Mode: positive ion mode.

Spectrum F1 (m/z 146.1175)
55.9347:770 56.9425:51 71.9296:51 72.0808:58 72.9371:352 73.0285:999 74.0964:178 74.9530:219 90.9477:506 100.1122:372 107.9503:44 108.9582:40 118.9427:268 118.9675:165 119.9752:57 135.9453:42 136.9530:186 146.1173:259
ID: Composition C7H16NO2+; not identified further. Some main peaks are unassigned, so the spectrum may be mixed.

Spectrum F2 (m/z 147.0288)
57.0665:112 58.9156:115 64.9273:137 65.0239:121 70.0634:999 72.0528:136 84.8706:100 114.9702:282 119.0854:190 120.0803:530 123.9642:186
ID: Unassigned.

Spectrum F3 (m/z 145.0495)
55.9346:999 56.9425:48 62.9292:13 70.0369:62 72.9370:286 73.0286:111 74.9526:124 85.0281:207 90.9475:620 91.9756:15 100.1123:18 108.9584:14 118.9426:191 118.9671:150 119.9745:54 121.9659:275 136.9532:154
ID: Tentative composition C6H9O4+. The call may need more than this one scan. Some main peaks are unassigned, so the spectrum may be mixed.

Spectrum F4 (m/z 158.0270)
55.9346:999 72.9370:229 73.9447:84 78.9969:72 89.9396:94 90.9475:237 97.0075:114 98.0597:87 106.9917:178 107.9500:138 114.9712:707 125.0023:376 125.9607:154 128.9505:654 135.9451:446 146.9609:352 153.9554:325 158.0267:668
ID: Likely inorganic or metal-containing ion. Estimated probability 0.80.

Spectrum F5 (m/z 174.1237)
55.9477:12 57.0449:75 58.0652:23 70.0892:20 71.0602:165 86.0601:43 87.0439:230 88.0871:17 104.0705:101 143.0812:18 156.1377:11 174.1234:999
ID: C7H16N3O2+; most likely C7H15N3O2 as [M+H]+. No structure assigned. Estimated probability 0.90.
Assigned peaks: 174.1234 C7H16N3O2+ precursor; 143.0812 C6H11N2O2+ (loss of CH5N); 104.0705 C4H10NO2+ (loss of C3H6N2); 88.0871 C3H10N3+ (loss of C4H6O2); 87.0439 C4H7O2+ (loss of C3H9N3); 86.0601 C4H8NO+ (loss of C3H8N2O); 71.0602 C3H7N2+ (loss of C4H9NO2); 58.0652 C3H8N+ (loss of C4H8N2O2); 57.0449 C2H5N2+ (loss of C5H11NO2)
Possible structures for C7H15N3O2 [M+H]+ (probability): 4-[[amino(dimethylamino)methylidene]amino]butanoic acid, CN(C)C(N)=NCCCC(=O)O (0.13); something else (0.87)

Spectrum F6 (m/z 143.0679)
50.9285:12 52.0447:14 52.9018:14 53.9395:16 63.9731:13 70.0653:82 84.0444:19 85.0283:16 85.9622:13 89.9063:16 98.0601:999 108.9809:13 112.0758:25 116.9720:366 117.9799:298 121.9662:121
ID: Low-mass fragments fit 98.0601 C5H8NO+, 70.0653 C4H8N+.

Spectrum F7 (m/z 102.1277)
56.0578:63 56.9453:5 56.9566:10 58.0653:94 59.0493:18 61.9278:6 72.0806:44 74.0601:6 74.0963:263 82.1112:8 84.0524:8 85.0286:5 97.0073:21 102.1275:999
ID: Tentative composition C6H16N+. The call may need more than this one scan. Estimated probability 0.84.
Assigned peaks: 102.1275 C6H16N+ precursor; 74.0963 C4H12N+ (loss of C2H4); 72.0806 C4H10N+ (loss of C2H6); 58.0653 C3H8N+ (loss of C3H8)
Possible structures for C6H15N [M+H]+ (probability): Triethylamine, CCN(CC)CC (0.48); hexylamine, CCCCCCN (0.04); something else (0.48)

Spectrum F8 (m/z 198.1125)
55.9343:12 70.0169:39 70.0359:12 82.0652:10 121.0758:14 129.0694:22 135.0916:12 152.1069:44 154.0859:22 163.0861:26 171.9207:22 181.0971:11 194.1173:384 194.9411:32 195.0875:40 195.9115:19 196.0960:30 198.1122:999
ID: Tentative composition C10H16NO3+.

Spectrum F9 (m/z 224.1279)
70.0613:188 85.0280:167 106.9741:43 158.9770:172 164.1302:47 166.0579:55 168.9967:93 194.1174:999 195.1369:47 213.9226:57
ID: Tentative composition C12H18NO3+. Estimated probability 0.81.
Assigned peaks: 194.1174 C11H16NO2+ (loss of CH2O); 85.0280 C4H5O2+ (loss of C8H13NO)

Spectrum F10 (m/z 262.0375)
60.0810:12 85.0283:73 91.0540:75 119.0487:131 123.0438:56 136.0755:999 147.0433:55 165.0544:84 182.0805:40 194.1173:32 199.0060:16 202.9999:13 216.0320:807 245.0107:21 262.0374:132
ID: [M+H]+ of C9H11NO6S, probably tyrosine O-sulfate, NC(Cc1ccc(OS(=O)(=O)O)cc1)C(=O)O. Likely class: Carboxylic acids and derivatives. Estimated probability 0.77.
Assigned peaks: 262.0374 C9H12NO6S+ precursor; 216.0320 C8H10NO4S+ (loss of CH2O2); 165.0544 C9H9O3+ (loss of H3NO3S); 136.0755 C8H10NO+ tyrosine immonium; 123.0438 C7H7O2+ (loss of C2H5NO4S); 119.0487 C8H7O+ (loss of CH5NO5S); 91.0540 C7H7+ benzyl/tropylium; 85.0283 C4H5O2+ (loss of C5H7NO4S)
Possible structures for C9H11NO6S [M+H]+ (probability): tyrosine O-sulfate, NC(Cc1ccc(OS(=O)(=O)O)cc1)C(=O)O (0.77); something else (0.23)

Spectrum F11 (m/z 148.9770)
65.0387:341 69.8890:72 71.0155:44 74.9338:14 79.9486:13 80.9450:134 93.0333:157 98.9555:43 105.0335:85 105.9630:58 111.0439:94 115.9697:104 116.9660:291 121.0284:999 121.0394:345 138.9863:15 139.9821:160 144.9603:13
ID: No confident match or formula.

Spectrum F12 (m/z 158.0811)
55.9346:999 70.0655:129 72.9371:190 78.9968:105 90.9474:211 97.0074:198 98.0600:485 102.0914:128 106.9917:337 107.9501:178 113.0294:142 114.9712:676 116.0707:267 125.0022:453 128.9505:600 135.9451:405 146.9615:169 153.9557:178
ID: Tentative composition C7H12NO3+. The call may need more than this one scan. Some main peaks are unassigned, so the spectrum may be mixed.

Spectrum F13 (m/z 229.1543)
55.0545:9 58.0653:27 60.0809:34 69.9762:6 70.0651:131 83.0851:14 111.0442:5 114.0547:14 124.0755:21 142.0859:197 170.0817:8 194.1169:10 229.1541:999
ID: [M]+ of C11H21N2O3, probably Tmap, CC(C(=O)N1CCCC1C(=O)[O-])[N+](C)(C)C. Likely class: Carboxylic acids and derivatives. Estimated probability 0.70.
Assigned peaks: 229.1541 C11H21N2O3+ precursor; 194.1169 C11H16NO2+ (loss of H2O + NH3); 142.0859 C7H12NO2+ (loss of C4H9NO); 124.0755 C7H10NO+ (loss of C4H11NO2); 114.0547 C5H8NO2+ (loss of C6H13NO); 83.0851 C6H11+ (loss of C5H10N2O3); 70.0651 C4H8N+ pyrrolinium (proline/pyrrolidine immonium); 60.0809 C3H10N+ protonated trimethylamine; 58.0653 C3H8N+ (loss of C8H13NO3); 55.0545 C4H7+ (loss of C7H14N2O3)
Possible structures for C11H20N2O3 [M]+ (probability): Tmap, CC(C(=O)N1CCCC1C(=O)[O-])[N+](C)(C)C (0.70); something else (0.30)

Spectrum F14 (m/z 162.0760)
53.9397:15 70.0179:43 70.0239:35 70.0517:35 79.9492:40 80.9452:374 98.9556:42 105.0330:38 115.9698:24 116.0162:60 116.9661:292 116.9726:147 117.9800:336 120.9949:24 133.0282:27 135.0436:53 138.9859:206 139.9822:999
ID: Tentative composition C6H12NO4+. Some main peaks are unassigned, so the spectrum may be mixed.

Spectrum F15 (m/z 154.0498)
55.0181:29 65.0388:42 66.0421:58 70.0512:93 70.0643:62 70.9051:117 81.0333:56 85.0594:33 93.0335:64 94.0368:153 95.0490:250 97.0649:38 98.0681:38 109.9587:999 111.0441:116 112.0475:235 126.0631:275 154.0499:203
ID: Tentative composition C7H8NO3+. Some main peaks are unassigned, so the spectrum may be mixed.
